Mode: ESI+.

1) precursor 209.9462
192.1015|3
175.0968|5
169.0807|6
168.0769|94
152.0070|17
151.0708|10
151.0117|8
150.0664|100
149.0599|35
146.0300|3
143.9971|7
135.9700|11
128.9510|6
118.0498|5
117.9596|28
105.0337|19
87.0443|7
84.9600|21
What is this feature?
No annotation. RT 185 s.

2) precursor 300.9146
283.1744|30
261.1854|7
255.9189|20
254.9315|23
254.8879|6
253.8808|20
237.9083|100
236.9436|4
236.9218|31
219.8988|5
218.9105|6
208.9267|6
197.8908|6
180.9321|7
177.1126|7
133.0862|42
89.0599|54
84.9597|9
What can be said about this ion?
Likely inorganic or metal-containing ion. RT 210 s.

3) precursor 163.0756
163.0758|35 <C10H11O2+ precursor>
145.0653|11 <C10H9O+ (loss of H2O)>
140.0298|5
139.9823|22
122.0712|3
118.0350|6
117.0697|8 <C9H9+ (loss of CH2O2)>
116.9661|10
106.0373|9
105.0336|100 <C7H5O+ (loss of C3H6O)>
100.0244|23
84.9599|6
80.9455|6
What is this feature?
Composition C10H11O2+; not identified further. This scan alone may not settle the call. RT 279 s.
Candidates, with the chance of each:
0.04 3-hydroxypropyl benzoate, O=C(OCCCO)c1ccccc1 as [M+H-H2O]+
0.04 Benzoylacetone, CC(=O)CC(=O)c1ccccc1 as [M+H]+
0.03 Allyl benzoate, C=CCOC(=O)c1ccccc1 as [M+H]+
0.89 none of these

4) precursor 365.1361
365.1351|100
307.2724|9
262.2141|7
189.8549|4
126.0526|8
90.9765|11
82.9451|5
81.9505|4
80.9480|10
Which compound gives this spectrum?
Composition C20H22NaO5+; not identified further. This ion alone may not settle the call. RT 284 s.

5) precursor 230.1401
230.1402|100 <C12H16N5+ precursor>
211.1252|2
201.0185|2
196.8861|2
190.0978|10
189.1135|13 <C10H13N4+ (loss of C2H3N)>
188.1185|2 <C11H14N3+ (loss of CH2N2)>
185.0741|2
179.0225|3
162.9987|7
155.8239|2
149.0819|3 <C7H9N4+ (loss of C5H7N)>
149.0716|15
148.0873|12 <C8H10N3+ (loss of C4H6N2)>
126.0672|2
122.1623|2
121.9728|3
117.9416|2
107.0606|4 <C6H7N2+ (loss of C6H9N3)>
90.9769|4
86.0966|22 <C5H12N+ (loss of C7H4N4)>
Annotation?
Ion formula probably C12H16N5+. This scan alone may not settle the call. RT 298 s.

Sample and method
Instrument: Q Exactive
Run type: blank
Method: C18 UHPLC, Q Exactive, positive mode
Title: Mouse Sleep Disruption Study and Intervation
